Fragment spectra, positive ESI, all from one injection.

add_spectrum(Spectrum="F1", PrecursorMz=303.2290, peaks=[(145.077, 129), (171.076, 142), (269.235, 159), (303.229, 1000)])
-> Ion formula C18H32NaO2+; adduct and structure open. This ion alone may not settle the call. Eluted at 440 s.

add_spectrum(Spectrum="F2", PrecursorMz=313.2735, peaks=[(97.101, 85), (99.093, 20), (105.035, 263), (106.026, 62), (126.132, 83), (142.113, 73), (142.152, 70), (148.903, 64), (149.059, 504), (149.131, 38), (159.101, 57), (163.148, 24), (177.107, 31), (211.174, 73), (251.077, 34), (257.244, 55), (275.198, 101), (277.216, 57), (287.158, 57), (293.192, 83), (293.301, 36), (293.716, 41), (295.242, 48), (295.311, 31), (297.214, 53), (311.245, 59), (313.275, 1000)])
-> Ion formula C19H37O3+; adduct and structure open. This scan alone may not settle the call. Eluted at 433 s.

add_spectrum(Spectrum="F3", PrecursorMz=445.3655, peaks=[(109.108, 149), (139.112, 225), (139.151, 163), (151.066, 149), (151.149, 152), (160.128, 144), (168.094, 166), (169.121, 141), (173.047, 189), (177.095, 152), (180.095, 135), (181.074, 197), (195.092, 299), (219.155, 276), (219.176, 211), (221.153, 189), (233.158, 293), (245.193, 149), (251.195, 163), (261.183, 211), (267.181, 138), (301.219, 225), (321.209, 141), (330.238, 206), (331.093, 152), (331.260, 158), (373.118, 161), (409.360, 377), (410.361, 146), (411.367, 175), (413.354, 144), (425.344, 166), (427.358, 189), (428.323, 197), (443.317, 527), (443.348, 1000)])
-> Tentative composition C29H49O3+. Some main peaks are unassigned, so the spectrum may be mixed. Eluted at 439 s.

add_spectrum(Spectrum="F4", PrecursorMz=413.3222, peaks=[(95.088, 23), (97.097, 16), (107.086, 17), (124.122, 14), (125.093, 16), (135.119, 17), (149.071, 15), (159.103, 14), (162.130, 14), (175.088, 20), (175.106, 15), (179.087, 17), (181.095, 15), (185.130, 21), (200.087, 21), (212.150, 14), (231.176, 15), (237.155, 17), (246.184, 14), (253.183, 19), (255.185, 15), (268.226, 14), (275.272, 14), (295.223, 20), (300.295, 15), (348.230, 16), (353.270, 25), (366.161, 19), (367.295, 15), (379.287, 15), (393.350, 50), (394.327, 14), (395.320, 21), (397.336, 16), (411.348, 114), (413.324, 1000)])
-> Tentative composition C24H45O5+. This scan alone may not settle the call. Eluted at 430 s.

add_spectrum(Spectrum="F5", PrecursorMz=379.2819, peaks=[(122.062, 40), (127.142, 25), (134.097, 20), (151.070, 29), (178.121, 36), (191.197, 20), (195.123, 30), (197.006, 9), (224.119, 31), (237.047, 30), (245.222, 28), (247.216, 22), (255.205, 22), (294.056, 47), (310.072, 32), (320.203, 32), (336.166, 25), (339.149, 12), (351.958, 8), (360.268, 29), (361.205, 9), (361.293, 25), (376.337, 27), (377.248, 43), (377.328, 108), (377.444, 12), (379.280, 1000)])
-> Ion formula C21H40NaO4+; adduct and structure open. This ion alone may not settle the call. Eluted at 441 s.

add_spectrum(Spectrum="F6", PrecursorMz=591.4250, peaks=[(103.075, 31), (133.101, 27), (145.048, 26), (165.091, 33), (169.039, 31), (176.153, 30), (197.075, 29), (201.162, 27), (233.073, 32), (233.115, 27), (234.074, 28), (250.190, 28), (269.185, 27), (271.166, 34), (277.217, 40, "C18H29O2+"), (279.228, 36), (282.164, 29), (298.235, 32), (311.144, 28), (311.258, 40, "C19H35O3+"), (344.255, 30), (368.290, 27), (393.341, 69, "C25H45O3+ (loss of C10H14O4)"), (394.359, 49), (411.255, 30), (411.360, 1000, "C29H47O+ (loss of C6H12O6)"), (412.302, 44), (412.362, 339), (429.358, 71, "C25H49O5+ (loss of C10H10O2)"), (430.372, 34), (436.358, 33), (439.377, 31), (573.428, 32), (588.443, 43), (589.429, 143), (591.420, 252, "C35H59O7+ (precursor)")])
-> Tentative composition C35H59O7+. Confidence 0.57. Eluted at 434 s.

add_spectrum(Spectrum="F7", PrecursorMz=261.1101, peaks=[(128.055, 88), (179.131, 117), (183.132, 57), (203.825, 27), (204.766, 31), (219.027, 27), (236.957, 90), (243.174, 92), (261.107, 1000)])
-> Ion formula C13H18NaO4+; adduct and structure open. This ion alone may not settle the call. Eluted at 438 s.

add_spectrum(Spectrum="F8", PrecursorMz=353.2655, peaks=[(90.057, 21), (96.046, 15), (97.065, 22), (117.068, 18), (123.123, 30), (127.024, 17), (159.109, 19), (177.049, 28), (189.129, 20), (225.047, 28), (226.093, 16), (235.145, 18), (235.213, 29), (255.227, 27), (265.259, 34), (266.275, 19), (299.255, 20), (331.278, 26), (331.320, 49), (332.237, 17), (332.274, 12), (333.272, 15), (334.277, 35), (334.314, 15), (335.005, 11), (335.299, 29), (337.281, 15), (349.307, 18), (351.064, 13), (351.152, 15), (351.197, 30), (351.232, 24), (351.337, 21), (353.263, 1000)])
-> Tentative composition C19H38NaO4+. This ion alone may not settle the call. Eluted at 431 s.

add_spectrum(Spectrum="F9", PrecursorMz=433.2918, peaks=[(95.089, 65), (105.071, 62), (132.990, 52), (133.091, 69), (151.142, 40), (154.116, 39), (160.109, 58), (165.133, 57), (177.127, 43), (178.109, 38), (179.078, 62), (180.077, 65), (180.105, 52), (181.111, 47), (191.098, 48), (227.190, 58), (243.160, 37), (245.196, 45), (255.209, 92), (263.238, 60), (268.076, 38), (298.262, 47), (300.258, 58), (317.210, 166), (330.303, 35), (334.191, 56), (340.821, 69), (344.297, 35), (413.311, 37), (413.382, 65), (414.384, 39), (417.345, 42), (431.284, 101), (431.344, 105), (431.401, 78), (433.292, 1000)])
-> Tentative composition C24H42NaO5+. This ion alone may not settle the call. Eluted at 434 s.

add_spectrum(Spectrum="F10", PrecursorMz=357.2984, peaks=[(95.086, 68, "C7H11+"), (97.064, 55, "C6H9O+"), (97.103, 63, "C7H13+"), (109.077, 34), (109.104, 115), (111.114, 39), (121.099, 116), (122.105, 21), (123.121, 28), (135.120, 138), (136.118, 28), (137.134, 36), (149.131, 73, "C11H17+"), (163.074, 25), (163.149, 76, "C12H19+ (loss of C9H22O4)"), (165.161, 60), (171.139, 29), (177.165, 32), (187.138, 23), (247.239, 229), (248.244, 43), (265.191, 40), (265.252, 1000, "C18H33O+ (loss of C3H8O3)"), (266.252, 139), (267.246, 20), (283.264, 91, "C18H35O2+ (loss of C3H6O2)"), (284.268, 20), (339.288, 473, "C21H39O3+ (loss of H2O)"), (340.279, 88), (341.289, 43), (355.265, 83), (355.292, 59), (357.303, 190, "C21H41O4+ (precursor)")])
-> C21H41O4+; most likely C21H40O4 as [M+H]+. No structure assigned. This scan alone may not settle the call. Confidence 0.79. Eluted at 441 s.

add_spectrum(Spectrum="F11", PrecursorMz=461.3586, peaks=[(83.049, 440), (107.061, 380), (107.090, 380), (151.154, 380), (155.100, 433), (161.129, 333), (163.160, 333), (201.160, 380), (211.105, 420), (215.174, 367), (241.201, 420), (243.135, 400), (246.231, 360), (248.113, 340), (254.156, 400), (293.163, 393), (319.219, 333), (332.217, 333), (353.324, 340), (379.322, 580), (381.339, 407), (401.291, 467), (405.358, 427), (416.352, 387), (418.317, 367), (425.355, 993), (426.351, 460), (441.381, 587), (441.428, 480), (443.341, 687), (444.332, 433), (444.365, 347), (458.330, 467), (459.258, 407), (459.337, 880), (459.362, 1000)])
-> Tentative composition C29H49O4+. This scan alone may not settle the call. Eluted at 434 s.

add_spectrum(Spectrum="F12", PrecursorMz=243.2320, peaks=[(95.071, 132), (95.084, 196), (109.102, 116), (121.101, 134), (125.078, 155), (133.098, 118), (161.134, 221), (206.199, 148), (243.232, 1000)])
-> Tentative composition C15H31O2+. This scan alone may not settle the call. Eluted at 439 s.

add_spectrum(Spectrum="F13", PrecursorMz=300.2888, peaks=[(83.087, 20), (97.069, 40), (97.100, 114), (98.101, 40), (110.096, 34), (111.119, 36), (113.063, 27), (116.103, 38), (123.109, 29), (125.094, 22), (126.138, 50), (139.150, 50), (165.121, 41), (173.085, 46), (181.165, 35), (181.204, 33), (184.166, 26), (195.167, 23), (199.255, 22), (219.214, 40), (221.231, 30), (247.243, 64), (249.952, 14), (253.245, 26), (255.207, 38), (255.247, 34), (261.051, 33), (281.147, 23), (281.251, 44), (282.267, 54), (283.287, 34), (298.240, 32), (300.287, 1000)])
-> Tentative composition C18H38NO2+. Eluted at 434 s.

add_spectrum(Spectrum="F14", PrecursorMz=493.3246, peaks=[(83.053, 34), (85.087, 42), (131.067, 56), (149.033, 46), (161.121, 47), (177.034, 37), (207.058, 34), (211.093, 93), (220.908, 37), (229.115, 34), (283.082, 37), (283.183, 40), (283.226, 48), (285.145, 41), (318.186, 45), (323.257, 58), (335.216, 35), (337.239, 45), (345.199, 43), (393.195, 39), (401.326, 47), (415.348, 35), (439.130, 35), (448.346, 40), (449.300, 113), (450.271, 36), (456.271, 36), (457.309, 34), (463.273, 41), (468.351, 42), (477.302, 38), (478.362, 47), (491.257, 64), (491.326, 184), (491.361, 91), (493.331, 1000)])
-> Tentative composition C30H46NaO4+. This ion alone may not settle the call. Eluted at 436 s.

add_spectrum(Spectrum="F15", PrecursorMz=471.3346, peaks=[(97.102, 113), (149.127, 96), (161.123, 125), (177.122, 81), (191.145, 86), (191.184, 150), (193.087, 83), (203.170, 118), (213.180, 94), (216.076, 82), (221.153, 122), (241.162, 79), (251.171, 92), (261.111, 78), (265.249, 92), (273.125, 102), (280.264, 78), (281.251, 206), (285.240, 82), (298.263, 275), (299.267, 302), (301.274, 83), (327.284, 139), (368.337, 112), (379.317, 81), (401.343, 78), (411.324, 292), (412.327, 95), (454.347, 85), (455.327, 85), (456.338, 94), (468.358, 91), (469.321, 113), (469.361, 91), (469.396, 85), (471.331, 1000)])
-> Low-mass fragments fit 149.127 C6H17N2O2+, 97.102 C7H13+. Formula: undetermined. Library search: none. Eluted at 438 s.

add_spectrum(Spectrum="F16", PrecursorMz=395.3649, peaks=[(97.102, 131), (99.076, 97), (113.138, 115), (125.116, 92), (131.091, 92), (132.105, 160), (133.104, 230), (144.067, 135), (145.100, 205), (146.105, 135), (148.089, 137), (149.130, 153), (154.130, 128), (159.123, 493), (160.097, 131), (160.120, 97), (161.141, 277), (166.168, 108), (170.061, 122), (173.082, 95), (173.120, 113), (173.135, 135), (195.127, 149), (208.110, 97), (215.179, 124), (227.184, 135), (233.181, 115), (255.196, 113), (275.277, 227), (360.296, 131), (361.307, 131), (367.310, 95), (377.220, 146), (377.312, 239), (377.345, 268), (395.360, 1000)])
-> Low-mass fragments fit 161.141 C6H17N4O+, 97.102 C7H13+. Formula: undetermined. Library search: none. Eluted at 440 s.

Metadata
Source: Homo sapiens
Mass spectrometer: maXis
Material: skin swab
Treatment: decomposition of donor body outdoors
Extract: 80% methanol
Clinical group: deceased
Method: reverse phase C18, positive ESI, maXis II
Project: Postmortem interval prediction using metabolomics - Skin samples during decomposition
